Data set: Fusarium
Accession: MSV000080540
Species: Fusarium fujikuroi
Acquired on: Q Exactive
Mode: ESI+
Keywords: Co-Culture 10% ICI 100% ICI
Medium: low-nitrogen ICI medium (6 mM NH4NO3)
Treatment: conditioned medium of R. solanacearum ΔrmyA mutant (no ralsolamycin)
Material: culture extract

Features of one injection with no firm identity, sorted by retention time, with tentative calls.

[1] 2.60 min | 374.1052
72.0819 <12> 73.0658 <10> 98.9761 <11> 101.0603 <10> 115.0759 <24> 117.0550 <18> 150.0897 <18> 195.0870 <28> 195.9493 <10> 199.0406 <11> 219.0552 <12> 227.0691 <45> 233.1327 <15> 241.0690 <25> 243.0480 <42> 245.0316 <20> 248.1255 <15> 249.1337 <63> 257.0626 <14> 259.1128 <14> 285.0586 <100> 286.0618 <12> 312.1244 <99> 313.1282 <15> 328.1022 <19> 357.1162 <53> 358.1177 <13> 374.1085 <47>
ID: Losses from the precursor: CH2O2 to 328.1022. Low-mass fragments fit 117.0550 C5H9O3+, 115.0759 C6H11O2+, 101.0603 C5H9O2+, 73.0658 C4H9O+. No confident formula. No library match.

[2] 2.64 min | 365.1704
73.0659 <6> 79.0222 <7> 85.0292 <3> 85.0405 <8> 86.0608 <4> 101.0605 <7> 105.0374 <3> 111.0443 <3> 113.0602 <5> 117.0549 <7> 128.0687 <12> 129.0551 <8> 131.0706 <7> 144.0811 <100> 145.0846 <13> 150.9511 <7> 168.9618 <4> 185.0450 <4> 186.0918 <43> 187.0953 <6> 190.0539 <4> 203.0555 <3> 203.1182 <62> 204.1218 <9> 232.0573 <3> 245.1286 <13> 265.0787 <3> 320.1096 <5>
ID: Tentatively CC(=O)NCCc1cn(C2OC(CO)C(O)C(O)C2O)c2ccccc12 or a related isomer (C18H24N2O6, [M+H]+). (p = 0.50).
Ranked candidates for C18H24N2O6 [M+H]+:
CC(=O)NCCc1cn(C2OC(CO)C(O)C(O)C2O)c2ccccc12 0.29
other 0.71
Peaks:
245.1286 C14H17N2O2+
203.1182 C12H15N2O+
186.0918 C12H12NO+
185.0450 C8H9O5+
144.0811 C10H10N+
131.0706 C6H11O3+
129.0551 C6H9O3+
117.0549 C5H9O3+
113.0602 C6H9O2+
101.0605 C5H9O2+
85.0405 C3H5N2O+
73.0659 C4H9O+

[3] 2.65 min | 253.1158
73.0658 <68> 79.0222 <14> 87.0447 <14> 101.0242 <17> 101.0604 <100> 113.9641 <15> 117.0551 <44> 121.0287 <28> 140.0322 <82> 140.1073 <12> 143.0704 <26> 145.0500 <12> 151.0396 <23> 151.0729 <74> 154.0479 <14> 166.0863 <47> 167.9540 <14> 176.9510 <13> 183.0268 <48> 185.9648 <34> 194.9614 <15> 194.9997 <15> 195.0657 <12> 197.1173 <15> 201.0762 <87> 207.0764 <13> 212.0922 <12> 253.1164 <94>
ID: Low-mass fragments fit 140.1073 C8H14NO+, 117.0551 C5H9O3+, 101.0604 C5H9O2+, 101.0242 C4H5O3+, 87.0447 C4H7O2+, 73.0658 C4H9O+. No confident formula. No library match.

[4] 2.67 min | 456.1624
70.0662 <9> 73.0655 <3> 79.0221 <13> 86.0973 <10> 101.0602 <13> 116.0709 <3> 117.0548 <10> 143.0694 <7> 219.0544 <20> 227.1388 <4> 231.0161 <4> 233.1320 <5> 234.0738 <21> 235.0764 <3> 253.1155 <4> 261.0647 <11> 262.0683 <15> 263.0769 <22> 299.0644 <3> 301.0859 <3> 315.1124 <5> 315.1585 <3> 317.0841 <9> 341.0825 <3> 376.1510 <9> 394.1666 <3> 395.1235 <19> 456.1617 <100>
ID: Low-mass fragments fit 117.0548 C5H9O3+, 116.0709 C5H10NO2+, 101.0602 C5H9O2+, 86.0973 C5H12N+, 73.0655 C4H9O+. Commonly read as 86.0973 (leucine or isoleucine immonium), though other structures fit. Candidate ion formulas, none certain: C20H30N3O5S2+, score 0.19. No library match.

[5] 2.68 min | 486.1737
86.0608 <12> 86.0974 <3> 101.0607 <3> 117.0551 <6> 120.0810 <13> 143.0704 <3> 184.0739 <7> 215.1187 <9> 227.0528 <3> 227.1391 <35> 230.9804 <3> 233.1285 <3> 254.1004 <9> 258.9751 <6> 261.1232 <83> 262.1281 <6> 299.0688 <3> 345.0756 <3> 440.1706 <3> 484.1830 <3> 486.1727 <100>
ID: Low-mass fragments fit 120.0810 C8H10N+, 117.0551 C5H9O3+, 86.0608 C4H8NO+. Commonly read as 120.0810 (phenylalanine immonium), though other structures fit. No confident formula. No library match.

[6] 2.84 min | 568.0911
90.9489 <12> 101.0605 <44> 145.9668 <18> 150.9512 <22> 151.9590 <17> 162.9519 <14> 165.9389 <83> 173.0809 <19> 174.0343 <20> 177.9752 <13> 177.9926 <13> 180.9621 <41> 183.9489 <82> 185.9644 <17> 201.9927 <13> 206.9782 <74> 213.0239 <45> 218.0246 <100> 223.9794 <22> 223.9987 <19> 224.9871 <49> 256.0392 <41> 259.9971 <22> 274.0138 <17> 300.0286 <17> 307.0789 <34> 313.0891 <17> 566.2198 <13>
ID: Low-mass fragments fit 101.0605 C5H9O2+. No confident formula. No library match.

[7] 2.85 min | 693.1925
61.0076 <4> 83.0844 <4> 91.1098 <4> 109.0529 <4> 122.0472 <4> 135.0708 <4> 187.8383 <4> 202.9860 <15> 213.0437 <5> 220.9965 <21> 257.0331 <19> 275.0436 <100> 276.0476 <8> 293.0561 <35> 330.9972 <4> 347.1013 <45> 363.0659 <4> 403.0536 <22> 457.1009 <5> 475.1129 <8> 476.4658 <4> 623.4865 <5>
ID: Candidate ion formulas, none certain: C34H33N2O14+, score 0.08. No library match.

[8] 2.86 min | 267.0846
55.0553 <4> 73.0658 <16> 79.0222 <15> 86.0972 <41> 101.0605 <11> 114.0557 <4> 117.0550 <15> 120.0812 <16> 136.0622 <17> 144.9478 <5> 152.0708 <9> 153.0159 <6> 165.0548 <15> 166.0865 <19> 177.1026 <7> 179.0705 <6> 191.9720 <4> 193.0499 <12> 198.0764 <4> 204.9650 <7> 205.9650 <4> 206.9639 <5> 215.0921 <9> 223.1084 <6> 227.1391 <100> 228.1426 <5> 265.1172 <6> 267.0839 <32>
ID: Low-mass fragments fit 136.0622 C5H6N5+, 120.0812 C8H10N+, 117.0550 C5H9O3+, 101.0605 C5H9O2+, 86.0972 C5H12N+, 73.0658 C4H9O+. Commonly read as 136.0622 (protonated adenine), 120.0812 (phenylalanine immonium), 86.0972 (leucine or isoleucine immonium), though other structures fit. No confident formula. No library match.

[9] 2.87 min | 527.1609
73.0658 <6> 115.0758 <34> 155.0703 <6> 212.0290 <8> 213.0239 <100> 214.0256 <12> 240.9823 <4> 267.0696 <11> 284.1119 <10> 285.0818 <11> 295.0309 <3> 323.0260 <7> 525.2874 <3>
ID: Best ion formula, uncertain: C27H29Cl2N4O3+. (p = 0.51).
Peaks:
323.0260 C16H13Cl2O3+
285.0818 C15H19Cl2O+
267.0696 C16H12ClN2+
213.0239 C11H11Cl2+
115.0758 C6H11O2+
73.0658 C4H9O+

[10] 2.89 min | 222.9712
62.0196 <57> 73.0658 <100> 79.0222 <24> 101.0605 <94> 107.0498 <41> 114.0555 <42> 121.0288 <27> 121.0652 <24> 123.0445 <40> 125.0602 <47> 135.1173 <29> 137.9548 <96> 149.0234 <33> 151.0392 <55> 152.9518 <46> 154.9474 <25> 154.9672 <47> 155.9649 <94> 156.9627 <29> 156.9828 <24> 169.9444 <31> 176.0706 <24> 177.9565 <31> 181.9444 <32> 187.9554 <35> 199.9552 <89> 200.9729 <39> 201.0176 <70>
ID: No confident formula. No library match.

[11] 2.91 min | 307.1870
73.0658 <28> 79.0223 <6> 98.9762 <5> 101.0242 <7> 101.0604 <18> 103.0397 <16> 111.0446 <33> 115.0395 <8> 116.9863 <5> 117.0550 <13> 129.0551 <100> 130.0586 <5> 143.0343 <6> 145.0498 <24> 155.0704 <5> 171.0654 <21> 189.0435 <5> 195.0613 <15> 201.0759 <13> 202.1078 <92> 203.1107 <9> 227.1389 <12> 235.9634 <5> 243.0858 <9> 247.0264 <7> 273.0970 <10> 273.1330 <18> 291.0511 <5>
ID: Low-mass fragments fit 129.0551 C6H9O3+, 117.0550 C5H9O3+, 115.0395 C5H7O3+, 111.0446 C6H7O2+, 103.0397 C4H7O3+, 101.0604 C5H9O2+, 101.0242 C4H5O3+, 73.0658 C4H9O+. Candidate ion formulas, none certain: C13H27N2O6+, score 0.16. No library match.

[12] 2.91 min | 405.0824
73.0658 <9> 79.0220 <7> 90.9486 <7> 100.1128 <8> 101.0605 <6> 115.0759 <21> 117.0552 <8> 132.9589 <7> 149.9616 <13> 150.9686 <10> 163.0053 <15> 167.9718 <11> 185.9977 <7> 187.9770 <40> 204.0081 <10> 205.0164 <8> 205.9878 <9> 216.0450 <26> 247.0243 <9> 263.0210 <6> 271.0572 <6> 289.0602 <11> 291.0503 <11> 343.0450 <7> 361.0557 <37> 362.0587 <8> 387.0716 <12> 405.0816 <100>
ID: Low-mass fragments fit 117.0552 C5H9O3+, 115.0759 C6H11O2+, 101.0605 C5H9O2+, 100.1128 C6H14N+. No confident formula. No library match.

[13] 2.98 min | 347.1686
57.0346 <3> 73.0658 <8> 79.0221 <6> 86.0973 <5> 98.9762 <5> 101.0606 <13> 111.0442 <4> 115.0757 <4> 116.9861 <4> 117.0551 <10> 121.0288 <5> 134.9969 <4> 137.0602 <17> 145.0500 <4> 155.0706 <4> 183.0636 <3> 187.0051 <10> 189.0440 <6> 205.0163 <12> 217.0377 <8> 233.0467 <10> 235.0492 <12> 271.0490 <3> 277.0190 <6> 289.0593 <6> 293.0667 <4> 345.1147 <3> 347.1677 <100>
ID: Low-mass fragments fit 117.0551 C5H9O3+, 115.0757 C6H11O2+, 101.0606 C5H9O2+, 86.0973 C5H12N+, 73.0658 C4H9O+. Commonly read as 86.0973 (leucine or isoleucine immonium), though other structures fit. No confident formula. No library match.

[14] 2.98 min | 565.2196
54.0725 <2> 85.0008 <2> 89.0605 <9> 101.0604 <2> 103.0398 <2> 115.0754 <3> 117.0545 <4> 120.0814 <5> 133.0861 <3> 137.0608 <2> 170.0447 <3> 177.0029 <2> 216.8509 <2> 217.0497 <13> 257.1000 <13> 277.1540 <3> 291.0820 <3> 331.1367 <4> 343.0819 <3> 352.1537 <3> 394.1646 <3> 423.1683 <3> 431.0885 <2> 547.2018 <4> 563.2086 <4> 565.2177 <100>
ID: Low-mass fragments fit 137.0608 C8H9O2+, 120.0814 C8H10N+, 117.0545 C5H9O3+, 103.0398 C4H7O3+, 101.0604 C5H9O2+, 89.0605 C4H9O2+. Commonly read as 120.0814 (phenylalanine immonium), 89.0605 (polyethylene glycol unit), though other structures fit. No confident formula. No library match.

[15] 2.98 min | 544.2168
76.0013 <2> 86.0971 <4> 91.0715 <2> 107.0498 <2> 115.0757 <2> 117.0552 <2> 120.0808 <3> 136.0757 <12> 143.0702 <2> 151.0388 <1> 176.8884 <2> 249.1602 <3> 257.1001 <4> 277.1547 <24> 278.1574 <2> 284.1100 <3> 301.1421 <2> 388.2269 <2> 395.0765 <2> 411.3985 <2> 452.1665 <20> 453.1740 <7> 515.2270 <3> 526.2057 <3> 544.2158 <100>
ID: Low-mass fragments fit 120.0808 C8H10N+, 117.0552 C5H9O3+, 115.0757 C6H11O2+, 107.0498 C7H7O+, 86.0971 C5H12N+. Commonly read as 86.0971 (leucine or isoleucine immonium), though other structures fit. No confident formula. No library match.
